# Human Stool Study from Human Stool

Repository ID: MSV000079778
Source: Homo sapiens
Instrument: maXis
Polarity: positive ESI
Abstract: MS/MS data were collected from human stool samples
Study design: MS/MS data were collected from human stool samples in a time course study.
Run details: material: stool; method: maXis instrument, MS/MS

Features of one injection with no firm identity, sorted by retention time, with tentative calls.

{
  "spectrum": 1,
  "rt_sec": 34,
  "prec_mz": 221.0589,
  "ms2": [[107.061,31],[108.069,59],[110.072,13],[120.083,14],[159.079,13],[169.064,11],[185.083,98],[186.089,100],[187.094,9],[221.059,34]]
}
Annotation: Ion C10H10ClN4+, likely [M+H]+ of C10H9ClN4; structure open. Confidence 0.77.
Peaks:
107.061 = C6H7N2+
185.083 = C10H9N4+ loss of HCl
221.059 = precursor
Candidates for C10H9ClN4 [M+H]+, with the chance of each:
0.22 4-N-(6-chloropyridazin-3-yl)benzene-1,4-diamine, Nc1ccc(Nc2ccc(Cl)nn2)cc1
0.78 something else

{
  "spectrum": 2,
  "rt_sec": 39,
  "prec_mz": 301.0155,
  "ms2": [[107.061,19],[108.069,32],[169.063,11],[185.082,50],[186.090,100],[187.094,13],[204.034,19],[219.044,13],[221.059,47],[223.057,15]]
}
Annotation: Precursor loses SO3 to 221.059. Formula candidates: C10H10ClN4O3S+, score 0.18.

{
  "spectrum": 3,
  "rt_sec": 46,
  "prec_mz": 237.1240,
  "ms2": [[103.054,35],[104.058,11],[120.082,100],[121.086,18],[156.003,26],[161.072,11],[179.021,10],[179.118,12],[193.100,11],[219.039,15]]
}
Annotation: Tentative composition C12H17N2O3+. Confidence 0.56.
Peaks:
103.054 = C8H7+
120.082 = C8H10N+
161.072 = C9H9N2O+ loss of C3H8O2
179.118 = C10H15N2O+ loss of C2H2O2

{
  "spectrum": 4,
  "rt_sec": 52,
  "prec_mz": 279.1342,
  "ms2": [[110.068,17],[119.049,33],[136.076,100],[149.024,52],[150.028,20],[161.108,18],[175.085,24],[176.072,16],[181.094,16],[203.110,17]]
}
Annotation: Tentative composition C14H19N2O4+. A better scan would help confirm this.

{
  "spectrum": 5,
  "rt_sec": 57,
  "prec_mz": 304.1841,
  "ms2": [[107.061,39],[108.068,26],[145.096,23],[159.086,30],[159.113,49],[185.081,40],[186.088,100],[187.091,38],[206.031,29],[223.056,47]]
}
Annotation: Tentative composition C13H26N3O5+. The call may need more than this one scan.

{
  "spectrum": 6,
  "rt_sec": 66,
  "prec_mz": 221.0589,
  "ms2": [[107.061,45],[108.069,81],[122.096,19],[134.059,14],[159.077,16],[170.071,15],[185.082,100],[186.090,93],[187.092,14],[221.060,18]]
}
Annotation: Ion C10H10ClN4+, likely [M+H]+ of C10H9ClN4; structure open. Confidence 0.76.
Peaks:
107.061 = C6H7N2+
170.071 = C10H8N3+ loss of H2ClN
185.082 = C10H9N4+ loss of HCl
221.060 = precursor
Candidates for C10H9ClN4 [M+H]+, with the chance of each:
0.22 4-N-(6-chloropyridazin-3-yl)benzene-1,4-diamine, Nc1ccc(Nc2ccc(Cl)nn2)cc1
0.78 something else

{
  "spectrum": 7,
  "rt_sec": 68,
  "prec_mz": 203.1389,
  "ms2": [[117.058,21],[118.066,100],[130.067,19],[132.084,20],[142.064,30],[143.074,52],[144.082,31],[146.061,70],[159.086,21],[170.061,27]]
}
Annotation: Tentatively Ala-Leu, CC(C)CC(NC(=O)C(C)N)C(=O)O or a related isomer (C9H18N2O3, [M+H]+). Much of the strong signal is not assigned to this ion.

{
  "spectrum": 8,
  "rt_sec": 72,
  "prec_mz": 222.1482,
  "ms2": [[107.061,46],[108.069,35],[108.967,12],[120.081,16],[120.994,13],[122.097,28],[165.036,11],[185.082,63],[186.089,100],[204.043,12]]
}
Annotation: Ion formula C13H20NO2+; adduct and structure open. A better scan would help confirm this. Much of the strong signal is not assigned to this ion.
